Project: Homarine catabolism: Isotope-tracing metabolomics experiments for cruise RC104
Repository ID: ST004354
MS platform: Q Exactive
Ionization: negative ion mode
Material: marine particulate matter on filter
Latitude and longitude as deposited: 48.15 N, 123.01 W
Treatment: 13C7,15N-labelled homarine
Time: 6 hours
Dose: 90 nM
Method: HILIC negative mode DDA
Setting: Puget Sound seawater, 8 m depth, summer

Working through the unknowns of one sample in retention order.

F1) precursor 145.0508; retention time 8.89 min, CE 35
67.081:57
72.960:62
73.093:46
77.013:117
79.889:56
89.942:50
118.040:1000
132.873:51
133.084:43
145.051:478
Tentative composition C6H9O4-. A better scan would help confirm this. Some main peaks are unassigned, so the spectrum may be mixed.

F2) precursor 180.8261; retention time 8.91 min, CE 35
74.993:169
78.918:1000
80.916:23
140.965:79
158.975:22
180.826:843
Reads as inorganic or metal-containing ion.

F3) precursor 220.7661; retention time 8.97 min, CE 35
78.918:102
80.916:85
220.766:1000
Reads as inorganic or metal-containing ion.

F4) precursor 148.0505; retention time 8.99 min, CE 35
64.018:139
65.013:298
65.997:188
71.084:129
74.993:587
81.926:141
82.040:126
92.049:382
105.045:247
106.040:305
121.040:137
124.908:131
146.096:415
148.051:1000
Precursor loses HCN to 121.040, C2H2O to 106.040, HNCO to 105.045.

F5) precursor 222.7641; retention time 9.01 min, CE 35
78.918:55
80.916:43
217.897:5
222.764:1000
Reads as inorganic or metal-containing ion. A better scan would help confirm this.

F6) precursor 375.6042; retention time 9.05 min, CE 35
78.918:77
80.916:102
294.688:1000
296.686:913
Reads as inorganic or metal-containing ion.

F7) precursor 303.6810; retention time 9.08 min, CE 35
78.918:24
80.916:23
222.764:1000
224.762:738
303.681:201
Reads as inorganic or metal-containing ion.

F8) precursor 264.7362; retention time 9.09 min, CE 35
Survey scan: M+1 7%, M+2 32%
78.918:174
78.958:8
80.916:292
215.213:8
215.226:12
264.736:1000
Reads as inorganic or metal-containing ion.

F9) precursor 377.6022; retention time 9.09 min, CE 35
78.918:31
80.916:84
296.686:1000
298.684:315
Reads as inorganic or metal-containing ion.

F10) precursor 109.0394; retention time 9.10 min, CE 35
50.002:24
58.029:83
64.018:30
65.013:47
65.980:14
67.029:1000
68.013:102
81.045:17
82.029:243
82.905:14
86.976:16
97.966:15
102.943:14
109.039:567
Precursor loses HCN to 82.029, C2H2O to 67.029.

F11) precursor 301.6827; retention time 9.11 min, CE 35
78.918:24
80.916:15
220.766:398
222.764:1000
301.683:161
Reads as inorganic or metal-containing ion.

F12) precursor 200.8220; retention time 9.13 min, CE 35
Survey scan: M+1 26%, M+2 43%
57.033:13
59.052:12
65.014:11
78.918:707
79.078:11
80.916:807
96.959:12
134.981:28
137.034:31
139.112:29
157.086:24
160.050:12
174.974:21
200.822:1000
Reads as inorganic or metal-containing ion.

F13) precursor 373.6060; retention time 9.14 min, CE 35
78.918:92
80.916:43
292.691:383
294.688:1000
Reads as inorganic or metal-containing ion.

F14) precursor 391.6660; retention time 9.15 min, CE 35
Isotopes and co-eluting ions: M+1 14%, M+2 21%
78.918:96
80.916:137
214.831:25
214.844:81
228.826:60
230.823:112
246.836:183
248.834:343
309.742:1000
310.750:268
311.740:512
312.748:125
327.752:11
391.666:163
Reads as inorganic or metal-containing ion.

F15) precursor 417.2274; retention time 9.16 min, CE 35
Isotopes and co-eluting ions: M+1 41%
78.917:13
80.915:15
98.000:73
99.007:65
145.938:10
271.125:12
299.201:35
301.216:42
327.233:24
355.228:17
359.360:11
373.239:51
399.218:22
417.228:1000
Likely formula C24H34O6 ([M-H]-, ion C24H33O6-).
